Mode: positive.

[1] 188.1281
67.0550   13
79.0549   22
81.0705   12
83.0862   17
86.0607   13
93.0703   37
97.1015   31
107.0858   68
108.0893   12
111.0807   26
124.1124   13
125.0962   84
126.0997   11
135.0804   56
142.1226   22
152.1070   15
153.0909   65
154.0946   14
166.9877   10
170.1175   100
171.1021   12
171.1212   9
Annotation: [M+H]+ of C9H17NO3; best candidate, uncertain: 9-amino-9-oxononanoic acid, NC(=O)CCCCCCCC(=O)O. Class: Fatty Acyls. Retention time: 142 s.
Candidates for C9H17NO3 [M+H]+, with the chance of each: 9-amino-9-oxononanoic acid, NC(=O)CCCCCCCC(=O)O (50%); 8-amino-7-oxononanoic acid, CC(N)C(=O)CCCCCC(=O)O (7%); 8-amino-2-methyl-8-oxooctanoic acid, CC(CCCCCC(N)=O)C(=O)O (5%); other (38%)
Peaks: 67.0550 = C5H7+; 79.0549 = C6H7+; 81.0705 = C6H9+; 83.0862 = C6H11+; 86.0607 = C4H8NO+; 93.0703 = C7H9+ loss of C2H9NO3; 97.1015 = C7H13+ loss of C2H5NO3; 107.0858 = C8H11+ loss of CH7NO3; 111.0807 = C7H11O+ loss of C2H7NO2; 124.1124 = C8H14N+ loss of CH2O2 + H2O; 125.0962 = C8H13O+ loss of CH5NO2; 135.0804 = C9H11O+ loss of 2 H2O + NH3; 142.1226 = C8H16NO+ loss of CH2O2; 152.1070 = C9H14NO+ loss of 2 H2O; 153.0909 = C9H13O2+ loss of H2O + NH3; 170.1175 = C9H16NO2+ loss of H2O; 171.1021 = C9H15O3+ loss of NH3

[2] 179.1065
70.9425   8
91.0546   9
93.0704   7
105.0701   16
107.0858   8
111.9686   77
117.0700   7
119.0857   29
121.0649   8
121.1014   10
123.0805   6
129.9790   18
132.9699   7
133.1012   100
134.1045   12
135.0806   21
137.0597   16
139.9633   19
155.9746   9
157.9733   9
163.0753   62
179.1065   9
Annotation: Likely formula C11H14O2 ([M+H]+, ion C11H15O2+). Retention time: 142 s.
Peaks: 91.0546 = C7H7+ loss of C4H8O2; 93.0704 = C7H9+ loss of C4H6O2; 105.0701 = C8H9+ loss of C3H6O2; 107.0858 = C8H11+ loss of C3H4O2; 117.0700 = C9H9+ loss of C2H6O2; 119.0857 = C9H11+ loss of C2H4O2; 121.0649 = C8H9O+ loss of C3H6O; 121.1014 = C9H13+ loss of C2H2O2; 123.0805 = C8H11O+ loss of C3H4O; 133.1012 = C10H13+ loss of CH2O2; 135.0806 = C9H11O+ loss of C2H4O; 137.0597 = C8H9O2+ loss of C3H6; 163.0753 = C10H11O2+ loss of CH4; 179.1065 = precursor

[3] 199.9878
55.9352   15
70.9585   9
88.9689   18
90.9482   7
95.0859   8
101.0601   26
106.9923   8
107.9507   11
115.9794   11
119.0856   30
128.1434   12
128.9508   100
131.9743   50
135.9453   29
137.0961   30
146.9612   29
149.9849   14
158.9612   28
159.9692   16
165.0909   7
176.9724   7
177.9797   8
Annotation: Reads as inorganic or metal-containing ion. Retention time: 142 s.

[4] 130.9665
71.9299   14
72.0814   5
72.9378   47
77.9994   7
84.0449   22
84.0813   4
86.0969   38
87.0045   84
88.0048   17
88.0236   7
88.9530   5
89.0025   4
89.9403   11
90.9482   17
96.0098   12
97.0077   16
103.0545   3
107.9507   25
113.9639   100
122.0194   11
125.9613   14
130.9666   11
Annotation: Reads as iron adduct ion (FeC2H5NO2+). Retention time: 143 s.

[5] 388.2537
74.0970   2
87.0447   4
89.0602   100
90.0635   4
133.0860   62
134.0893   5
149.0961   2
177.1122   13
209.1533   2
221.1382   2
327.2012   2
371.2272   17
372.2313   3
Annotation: [M+NH4]+ of C16H34O9, probably Octaethylene glycol, OCCOCCOCCOCCOCCOCCOCCOCCO. Class: Organooxygen compounds. Retention time: 144 s.
Candidates for C16H34O9 [M+NH4]+, with the chance of each: Octaethylene glycol, OCCOCCOCCOCCOCCOCCOCCOCCO (89%); other (11%)
Peaks: 89.0602 = C4H9O2+ (piece *CCOCCO); 133.0860 = C6H13O3+ (piece *CCOCCOCCO); 177.1122 = C8H17O4+ (piece *CCOCCOCCOCCO); 371.2272 = C16H35O9+ loss of NH3

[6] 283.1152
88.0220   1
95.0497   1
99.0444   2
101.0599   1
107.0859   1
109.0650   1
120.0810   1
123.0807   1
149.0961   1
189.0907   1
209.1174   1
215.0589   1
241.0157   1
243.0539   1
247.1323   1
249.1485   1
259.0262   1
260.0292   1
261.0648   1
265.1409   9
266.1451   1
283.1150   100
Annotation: Composition C12H20NaO6+; not identified further. Another ion of the same compound would help confirm this. Retention time: 145 s.

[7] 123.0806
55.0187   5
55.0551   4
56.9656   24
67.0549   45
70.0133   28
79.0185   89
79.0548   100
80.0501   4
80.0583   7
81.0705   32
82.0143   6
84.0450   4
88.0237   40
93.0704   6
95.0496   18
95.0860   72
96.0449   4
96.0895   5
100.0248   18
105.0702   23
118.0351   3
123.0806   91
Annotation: Likely formula C8H10O ([M+H]+, ion C8H11O+). Retention time: 146 s.
Peaks: 55.0187 = C3H3O+ loss of C5H8; 67.0549 = C5H7+ loss of C3H4O; 79.0185 = C5H3O+ loss of C3H8; 79.0548 = C6H7+ loss of C2H4O; 81.0705 = C6H9+ loss of C2H2O; 93.0704 = C7H9+ loss of CH2O; 95.0496 = C6H7O+ loss of C2H4; 95.0860 = C7H11+ loss of CO; 105.0702 = C8H9+ loss of H2O; 123.0806 = precursor

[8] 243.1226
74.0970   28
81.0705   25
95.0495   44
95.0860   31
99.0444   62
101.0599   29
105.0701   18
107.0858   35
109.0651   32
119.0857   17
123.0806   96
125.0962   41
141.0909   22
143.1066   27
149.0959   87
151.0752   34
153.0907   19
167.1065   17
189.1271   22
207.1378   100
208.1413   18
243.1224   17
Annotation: Likely formula C12H18O5 ([M+H]+, ion C12H19O5+). Retention time: 146 s.
Peaks: 81.0705 = C6H9+; 95.0495 = C6H7O+; 95.0860 = C7H11+; 99.0444 = C5H7O2+; 101.0599 = C5H9O2+; 105.0701 = C8H9+; 107.0858 = C8H11+; 109.0651 = C7H9O+; 119.0857 = C9H11+; 123.0806 = C8H11O+; 125.0962 = C8H13O+; 141.0909 = C8H13O2+; 143.1066 = C8H15O2+; 149.0959 = C10H13O+ loss of C2H6O4; 151.0752 = C9H11O2+ loss of C3H8O3; 153.0907 = C9H13O2+ loss of C3H6O3; 167.1065 = C10H15O2+ loss of C2H4O3; 243.1224 = precursor

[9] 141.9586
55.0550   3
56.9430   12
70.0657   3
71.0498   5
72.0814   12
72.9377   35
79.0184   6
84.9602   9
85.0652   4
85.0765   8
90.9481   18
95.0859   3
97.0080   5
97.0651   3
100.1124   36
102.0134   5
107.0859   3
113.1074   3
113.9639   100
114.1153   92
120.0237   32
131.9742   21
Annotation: Reads as inorganic or metal-containing ion. Retention time: 147 s.

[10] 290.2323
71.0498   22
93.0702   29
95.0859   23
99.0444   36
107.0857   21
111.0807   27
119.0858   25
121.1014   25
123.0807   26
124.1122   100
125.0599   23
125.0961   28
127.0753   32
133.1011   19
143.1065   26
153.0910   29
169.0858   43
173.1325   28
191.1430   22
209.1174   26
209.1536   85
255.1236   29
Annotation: Tentative composition C15H32NO4+. Retention time: 147 s.
Peaks: 71.0498 = C4H7O+; 93.0702 = C7H9+; 95.0859 = C7H11+; 99.0444 = C5H7O2+; 107.0857 = C8H11+; 111.0807 = C7H11O+; 119.0858 = C9H11+; 121.1014 = C9H13+; 123.0807 = C8H11O+; 125.0599 = C7H9O2+; 125.0961 = C8H13O+; 127.0753 = C7H11O2+; 133.1011 = C10H13+; 143.1065 = C8H15O2+; 153.0910 = C9H13O2+; 173.1325 = C13H17+; 191.1430 = C13H19O+ loss of C2H13NO3; 209.1536 = C13H21O2+ loss of C2H11NO2

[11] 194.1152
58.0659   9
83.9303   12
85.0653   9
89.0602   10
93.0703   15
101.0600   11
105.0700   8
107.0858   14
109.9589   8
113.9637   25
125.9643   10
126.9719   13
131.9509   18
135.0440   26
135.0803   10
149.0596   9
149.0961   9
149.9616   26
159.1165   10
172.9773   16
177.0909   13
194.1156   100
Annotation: Reads as inorganic or metal-containing ion. A better scan would help confirm this. Retention time: 148 s.

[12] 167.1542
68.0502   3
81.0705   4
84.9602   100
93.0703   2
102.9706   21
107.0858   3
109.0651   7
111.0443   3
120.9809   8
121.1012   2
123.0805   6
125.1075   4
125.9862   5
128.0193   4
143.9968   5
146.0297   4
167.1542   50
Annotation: Composition C10H19N2+; not identified further. Another ion of the same compound would help confirm this. Much of the strong signal is not assigned to this ion. Retention time: 149 s.

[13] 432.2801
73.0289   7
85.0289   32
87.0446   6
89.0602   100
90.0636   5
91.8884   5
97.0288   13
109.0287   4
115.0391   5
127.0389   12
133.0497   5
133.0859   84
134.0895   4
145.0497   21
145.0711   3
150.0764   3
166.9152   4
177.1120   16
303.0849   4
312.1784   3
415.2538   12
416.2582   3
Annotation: [M+NH4]+ of C18H38O10; best candidate, uncertain: Nonaethylene glycol, OCCOCCOCCOCCOCCOCCOCCOCCOCCO. Class: Organooxygen compounds. Retention time: 151 s.
Candidates for C18H38O10 [M+NH4]+, with the chance of each: Nonaethylene glycol, OCCOCCOCCOCCOCCOCCOCCOCCOCCO (67%); other (33%)
Peaks: 73.0289 = C3H5O2+; 85.0289 = C4H5O2+; 87.0446 = C4H7O2+; 89.0602 = C4H9O2+; 97.0288 = C5H5O2+; 115.0391 = C5H7O3+; 127.0389 = C6H7O3+; 133.0497 = C5H9O4+; 133.0859 = C6H13O3+; 145.0497 = C6H9O4+; 177.1120 = C8H17O4+; 415.2538 = C18H39O10+ loss of NH3

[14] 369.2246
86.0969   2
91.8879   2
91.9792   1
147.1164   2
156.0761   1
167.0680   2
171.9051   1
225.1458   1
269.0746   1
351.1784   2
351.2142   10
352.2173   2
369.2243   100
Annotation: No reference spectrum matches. Formula: undetermined. Neutral losses: H2O to 351.2142. Fragments with one fitting formula: 86.0969 C5H12N+. Possible markers: 86.0969 (leucine or isoleucine immonium). Retention time: 151 s.

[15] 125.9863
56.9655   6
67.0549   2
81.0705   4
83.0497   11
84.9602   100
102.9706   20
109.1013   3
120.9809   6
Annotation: Reads as calcium adduct ion (CaC3H4NO2+). Retention time: 152 s.

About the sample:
Organism: Homo sapiens
Instrument: Q Exactive
Study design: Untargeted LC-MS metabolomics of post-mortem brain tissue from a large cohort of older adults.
Material: brain tissue
Title: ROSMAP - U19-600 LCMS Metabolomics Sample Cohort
